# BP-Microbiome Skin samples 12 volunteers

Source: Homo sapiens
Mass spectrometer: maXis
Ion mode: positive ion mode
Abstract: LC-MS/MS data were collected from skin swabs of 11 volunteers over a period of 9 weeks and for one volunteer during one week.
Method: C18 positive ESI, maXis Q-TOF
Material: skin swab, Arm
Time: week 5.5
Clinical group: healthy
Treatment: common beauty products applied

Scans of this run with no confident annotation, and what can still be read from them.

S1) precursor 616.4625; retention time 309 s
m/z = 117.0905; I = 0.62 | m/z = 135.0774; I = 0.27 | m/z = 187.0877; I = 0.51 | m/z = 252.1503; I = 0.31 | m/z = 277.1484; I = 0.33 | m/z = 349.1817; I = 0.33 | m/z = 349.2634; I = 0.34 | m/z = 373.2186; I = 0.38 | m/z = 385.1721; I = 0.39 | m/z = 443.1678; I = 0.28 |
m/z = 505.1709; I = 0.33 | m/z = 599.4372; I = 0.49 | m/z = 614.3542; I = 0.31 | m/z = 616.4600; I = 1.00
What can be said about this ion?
Best ion formula, uncertain: C30H66NO11+. This ion alone may not settle the call.

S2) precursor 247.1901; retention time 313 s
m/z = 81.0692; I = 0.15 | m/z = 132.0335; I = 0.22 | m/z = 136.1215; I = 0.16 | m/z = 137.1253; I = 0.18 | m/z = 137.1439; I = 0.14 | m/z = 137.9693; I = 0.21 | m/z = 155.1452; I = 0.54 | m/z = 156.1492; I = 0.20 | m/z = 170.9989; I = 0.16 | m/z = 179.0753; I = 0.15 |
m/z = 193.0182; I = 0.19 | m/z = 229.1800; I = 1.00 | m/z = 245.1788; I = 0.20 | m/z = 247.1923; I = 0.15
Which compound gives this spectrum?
Lipid MG 10:0 (C13H26O4, [M+H]+); chains and positions are not fixed. Much of the strong signal is not assigned to this ion.

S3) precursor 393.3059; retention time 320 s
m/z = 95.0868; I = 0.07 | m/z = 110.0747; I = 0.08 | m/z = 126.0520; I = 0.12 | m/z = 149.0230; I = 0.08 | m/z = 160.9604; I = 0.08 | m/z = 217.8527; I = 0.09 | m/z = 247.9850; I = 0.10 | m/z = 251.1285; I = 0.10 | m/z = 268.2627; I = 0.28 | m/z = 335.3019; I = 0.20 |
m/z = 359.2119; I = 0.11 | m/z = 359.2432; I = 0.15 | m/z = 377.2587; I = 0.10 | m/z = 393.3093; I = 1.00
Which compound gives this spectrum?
Best ion formula, uncertain: C21H42N2NaO3+. This ion alone may not settle the call.

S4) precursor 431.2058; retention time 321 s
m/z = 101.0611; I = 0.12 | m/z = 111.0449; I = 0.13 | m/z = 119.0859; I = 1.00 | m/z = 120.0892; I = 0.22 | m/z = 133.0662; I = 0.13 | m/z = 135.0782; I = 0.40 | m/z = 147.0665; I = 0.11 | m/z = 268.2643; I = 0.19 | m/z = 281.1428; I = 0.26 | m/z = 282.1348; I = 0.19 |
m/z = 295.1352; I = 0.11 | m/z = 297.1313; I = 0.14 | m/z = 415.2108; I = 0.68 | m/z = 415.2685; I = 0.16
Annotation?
Best ion formula, uncertain: C24H31O7+.

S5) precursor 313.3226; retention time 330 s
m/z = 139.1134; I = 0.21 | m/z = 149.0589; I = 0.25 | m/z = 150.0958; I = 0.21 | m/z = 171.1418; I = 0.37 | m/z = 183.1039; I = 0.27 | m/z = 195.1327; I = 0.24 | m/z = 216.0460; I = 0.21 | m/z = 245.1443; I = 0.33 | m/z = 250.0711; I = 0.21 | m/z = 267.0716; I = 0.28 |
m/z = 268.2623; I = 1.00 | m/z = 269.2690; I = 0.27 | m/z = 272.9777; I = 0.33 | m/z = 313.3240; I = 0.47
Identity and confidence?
Best ion formula, uncertain: C19H41N2O+. A better scan would help confirm this. Much of the strong signal is not assigned to this ion.

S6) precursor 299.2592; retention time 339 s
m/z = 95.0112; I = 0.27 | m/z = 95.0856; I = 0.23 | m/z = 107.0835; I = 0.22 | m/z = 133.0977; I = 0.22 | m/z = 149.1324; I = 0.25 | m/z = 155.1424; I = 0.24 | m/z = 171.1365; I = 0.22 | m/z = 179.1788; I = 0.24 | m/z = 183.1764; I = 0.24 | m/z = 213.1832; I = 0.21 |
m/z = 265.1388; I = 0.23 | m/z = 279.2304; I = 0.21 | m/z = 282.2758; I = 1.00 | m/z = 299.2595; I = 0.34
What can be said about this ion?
Best ion formula, uncertain: C18H35O3+. A better scan would help confirm this. Much of the strong signal is not assigned to this ion.

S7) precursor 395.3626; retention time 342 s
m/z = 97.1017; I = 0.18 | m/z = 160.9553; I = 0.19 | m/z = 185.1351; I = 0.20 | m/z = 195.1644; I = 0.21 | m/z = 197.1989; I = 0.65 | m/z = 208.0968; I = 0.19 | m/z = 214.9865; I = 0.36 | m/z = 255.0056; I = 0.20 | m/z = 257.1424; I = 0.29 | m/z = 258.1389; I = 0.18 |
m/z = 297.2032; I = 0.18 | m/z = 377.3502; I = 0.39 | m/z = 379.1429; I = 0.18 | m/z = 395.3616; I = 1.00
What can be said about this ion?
Precursor loses H2O to 377.3502. By mass alone: 97.1017 C7H13+. No formula scored well. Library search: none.

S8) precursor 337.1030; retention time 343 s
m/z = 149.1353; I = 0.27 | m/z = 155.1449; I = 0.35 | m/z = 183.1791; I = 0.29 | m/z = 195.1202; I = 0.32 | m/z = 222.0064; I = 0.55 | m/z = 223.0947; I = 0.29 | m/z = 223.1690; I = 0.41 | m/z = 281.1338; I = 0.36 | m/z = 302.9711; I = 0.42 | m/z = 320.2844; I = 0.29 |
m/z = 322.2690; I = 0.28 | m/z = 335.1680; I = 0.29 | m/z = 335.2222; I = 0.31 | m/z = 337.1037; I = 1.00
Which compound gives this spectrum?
Best ion formula, uncertain: C18H18NaO5+. This ion alone may not settle the call. Much of the strong signal is not assigned to this ion.

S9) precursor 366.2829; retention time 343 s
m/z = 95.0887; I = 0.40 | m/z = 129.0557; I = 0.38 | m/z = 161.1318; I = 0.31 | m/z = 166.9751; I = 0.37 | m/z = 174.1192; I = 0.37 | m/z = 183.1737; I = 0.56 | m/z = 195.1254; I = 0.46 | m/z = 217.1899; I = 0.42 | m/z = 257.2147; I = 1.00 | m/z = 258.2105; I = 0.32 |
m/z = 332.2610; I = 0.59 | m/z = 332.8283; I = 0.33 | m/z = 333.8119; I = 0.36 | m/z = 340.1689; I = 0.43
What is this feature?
No formula scored well. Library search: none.

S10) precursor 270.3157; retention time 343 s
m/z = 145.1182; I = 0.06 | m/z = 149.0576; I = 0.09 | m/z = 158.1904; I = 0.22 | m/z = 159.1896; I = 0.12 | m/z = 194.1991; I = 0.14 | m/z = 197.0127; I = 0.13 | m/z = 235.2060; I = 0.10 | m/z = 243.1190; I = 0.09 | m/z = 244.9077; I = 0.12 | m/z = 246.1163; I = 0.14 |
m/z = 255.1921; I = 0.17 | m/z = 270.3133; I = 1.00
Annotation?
Best ion formula, uncertain: C18H40N+.

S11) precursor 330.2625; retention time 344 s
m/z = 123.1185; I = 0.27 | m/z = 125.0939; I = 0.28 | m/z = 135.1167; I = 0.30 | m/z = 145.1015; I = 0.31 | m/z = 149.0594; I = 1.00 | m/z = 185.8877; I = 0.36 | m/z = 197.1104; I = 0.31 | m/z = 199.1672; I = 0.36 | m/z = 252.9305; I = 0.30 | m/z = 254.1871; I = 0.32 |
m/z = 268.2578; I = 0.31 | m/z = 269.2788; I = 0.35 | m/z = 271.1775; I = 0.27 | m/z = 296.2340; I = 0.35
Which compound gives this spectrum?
Best ion formula, uncertain: C18H36NO4+. A better scan would help confirm this. Much of the strong signal is not assigned to this ion.

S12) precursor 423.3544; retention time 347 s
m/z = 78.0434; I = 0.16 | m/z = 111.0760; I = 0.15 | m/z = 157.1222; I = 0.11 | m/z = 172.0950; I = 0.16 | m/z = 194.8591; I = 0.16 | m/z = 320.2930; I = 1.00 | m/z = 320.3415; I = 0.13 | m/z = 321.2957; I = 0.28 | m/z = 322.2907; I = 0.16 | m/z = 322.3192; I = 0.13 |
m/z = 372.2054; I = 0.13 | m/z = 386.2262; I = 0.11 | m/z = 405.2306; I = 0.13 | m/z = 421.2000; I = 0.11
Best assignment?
Ion formula C25H47N2O3+; adduct and structure open. A better scan would help confirm this.

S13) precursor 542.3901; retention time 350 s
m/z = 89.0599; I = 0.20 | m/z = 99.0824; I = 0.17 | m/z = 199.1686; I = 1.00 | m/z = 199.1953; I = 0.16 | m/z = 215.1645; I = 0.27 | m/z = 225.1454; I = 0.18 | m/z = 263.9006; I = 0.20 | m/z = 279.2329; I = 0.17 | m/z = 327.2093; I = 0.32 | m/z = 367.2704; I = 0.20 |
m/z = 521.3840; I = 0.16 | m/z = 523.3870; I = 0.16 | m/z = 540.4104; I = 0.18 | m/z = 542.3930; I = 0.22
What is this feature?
Best ion formula, uncertain: C26H56NO10+. This spectrum alone may not be enough to confirm it.

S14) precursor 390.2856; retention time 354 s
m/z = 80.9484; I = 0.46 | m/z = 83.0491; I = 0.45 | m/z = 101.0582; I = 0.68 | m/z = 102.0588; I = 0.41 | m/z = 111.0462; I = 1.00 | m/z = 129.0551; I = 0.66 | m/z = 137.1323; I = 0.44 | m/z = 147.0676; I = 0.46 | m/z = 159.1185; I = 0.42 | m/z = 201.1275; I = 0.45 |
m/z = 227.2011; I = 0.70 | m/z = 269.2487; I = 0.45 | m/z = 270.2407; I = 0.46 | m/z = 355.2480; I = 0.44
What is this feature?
Best ion formula, uncertain: C20H40NO6+. This ion alone may not settle the call.

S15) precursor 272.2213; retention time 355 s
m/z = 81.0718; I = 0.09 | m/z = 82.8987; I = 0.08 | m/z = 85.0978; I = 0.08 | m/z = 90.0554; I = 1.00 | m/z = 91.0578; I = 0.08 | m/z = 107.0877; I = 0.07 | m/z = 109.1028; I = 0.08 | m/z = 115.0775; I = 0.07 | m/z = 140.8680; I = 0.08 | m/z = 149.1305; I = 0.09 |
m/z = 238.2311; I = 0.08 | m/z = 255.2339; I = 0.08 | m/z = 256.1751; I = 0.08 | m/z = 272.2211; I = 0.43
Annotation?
Likely formula C15H29NO3 ([M+H]+, ion C15H30NO3+). Confidence 0.88.
Peak formulas, by exact mass: 90.0554 = C3H8NO2+ | 272.2211 = C15H30NO3+ (precursor)
